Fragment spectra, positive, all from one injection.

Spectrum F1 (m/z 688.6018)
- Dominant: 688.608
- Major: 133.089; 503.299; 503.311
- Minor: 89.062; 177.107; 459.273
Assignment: Tentative composition C42H83KNO3+. This ion alone may not settle the call. Elutes at 536 s.

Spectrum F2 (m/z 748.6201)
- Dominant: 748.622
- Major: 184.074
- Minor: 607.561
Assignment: Ion C42H87NO7P+, likely [M+H]+ of C42H86NO7P; structure open. Elutes at 464 s.

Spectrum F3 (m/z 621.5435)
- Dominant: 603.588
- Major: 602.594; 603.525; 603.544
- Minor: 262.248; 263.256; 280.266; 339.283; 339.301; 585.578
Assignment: Tentative composition C39H73O5+. Much of the strong signal is not assigned to this ion. Elutes at 485 s.

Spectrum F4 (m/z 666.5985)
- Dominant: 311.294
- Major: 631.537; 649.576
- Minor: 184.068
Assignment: Mass differences fit NH3 to 649.576. Tentative composition C41H80NO5+. This scan alone may not settle the call. Elutes at 485 s.

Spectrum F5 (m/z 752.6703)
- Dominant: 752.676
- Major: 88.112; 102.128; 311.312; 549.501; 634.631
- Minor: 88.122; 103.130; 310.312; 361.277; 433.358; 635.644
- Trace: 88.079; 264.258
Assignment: Fragments with one fitting formula: 102.128 C6H16N+, 88.112 C5H14N+. No confident formula. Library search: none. Elutes at 530 s.

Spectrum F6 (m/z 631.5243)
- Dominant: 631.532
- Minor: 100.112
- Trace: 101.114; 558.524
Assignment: Composition C38H72NaO5+; not identified further. This ion alone may not settle the call. Elutes at 490 s.

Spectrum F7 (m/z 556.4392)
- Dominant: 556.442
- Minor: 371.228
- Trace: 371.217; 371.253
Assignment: [M+NH4]+ of C28H58O9; a weak lead is Octaethylene glycol monododecyl ether, CCCCCCCCCCCCOCCOCCOCCOCCOCCOCCOCCOCCO or something close to it. Elutes at 451 s.
Ranked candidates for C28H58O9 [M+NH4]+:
  Octaethylene glycol monododecyl ether, CCCCCCCCCCCCOCCOCCOCCOCCOCCOCCOCCOCCO 0.39
  other 0.61

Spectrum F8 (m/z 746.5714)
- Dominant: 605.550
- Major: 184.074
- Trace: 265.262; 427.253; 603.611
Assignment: Tentative composition C41H81NO8P+. Elutes at 447 s.

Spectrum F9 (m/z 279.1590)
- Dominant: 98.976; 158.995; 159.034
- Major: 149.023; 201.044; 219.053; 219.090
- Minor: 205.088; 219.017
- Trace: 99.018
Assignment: Reads as calcium adduct ion (CaC10H27N2O4+). Elutes at 446 s.

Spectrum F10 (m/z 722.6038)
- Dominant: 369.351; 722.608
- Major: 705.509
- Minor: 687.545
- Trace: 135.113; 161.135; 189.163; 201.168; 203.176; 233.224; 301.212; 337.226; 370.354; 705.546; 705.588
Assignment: Likely the lipid CE 20:4;O2 (C47H76O4, [M+NH4]+). This scan alone may not settle the call. Elutes at 525 s.

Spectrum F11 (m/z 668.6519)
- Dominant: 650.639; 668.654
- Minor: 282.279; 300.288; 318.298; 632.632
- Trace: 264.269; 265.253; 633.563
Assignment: Mass differences fit 2 H2O to 632.632. Tentative composition C42H86NO4+. This ion alone may not settle the call. Elutes at 520 s.

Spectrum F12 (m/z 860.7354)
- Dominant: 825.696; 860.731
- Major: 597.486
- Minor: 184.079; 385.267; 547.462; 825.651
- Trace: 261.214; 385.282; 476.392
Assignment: Ion C53H98NO7+, likely [M+NH4]+ of C53H94O7; structure open. Likely class: Glycerolipids. This scan alone may not settle the call. Elutes at 521 s.

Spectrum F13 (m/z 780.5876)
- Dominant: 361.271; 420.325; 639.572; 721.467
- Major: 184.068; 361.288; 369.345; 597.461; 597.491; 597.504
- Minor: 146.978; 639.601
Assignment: Mass differences fit C2H8NO4P to 639.572. Peaks explained: 639.572 C43H75O3+, 420.325 C22H47NO4P+. Tentative composition C45H83NO7P+. Likely class: Glycerophospholipids. Elutes at 473 s.

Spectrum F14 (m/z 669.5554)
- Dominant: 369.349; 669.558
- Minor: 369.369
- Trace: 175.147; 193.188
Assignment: Tentatively the lipid CE 18:3 (C45H74O2, [M+Na]+). Elutes at 540 s.

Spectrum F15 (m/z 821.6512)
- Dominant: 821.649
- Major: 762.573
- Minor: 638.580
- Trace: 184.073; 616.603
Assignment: Composition C46H91N2NaO6P+; not identified further. Elutes at 460 s.

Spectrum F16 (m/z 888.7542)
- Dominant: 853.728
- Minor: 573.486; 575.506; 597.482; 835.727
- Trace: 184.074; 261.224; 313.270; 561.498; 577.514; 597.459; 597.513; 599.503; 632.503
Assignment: Tentative composition C55H100NO7+. What was isolated is the M+2 isotope of that ion. Elutes at 534 s.

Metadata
Run type: pooled QC
Method: positive mode
Project: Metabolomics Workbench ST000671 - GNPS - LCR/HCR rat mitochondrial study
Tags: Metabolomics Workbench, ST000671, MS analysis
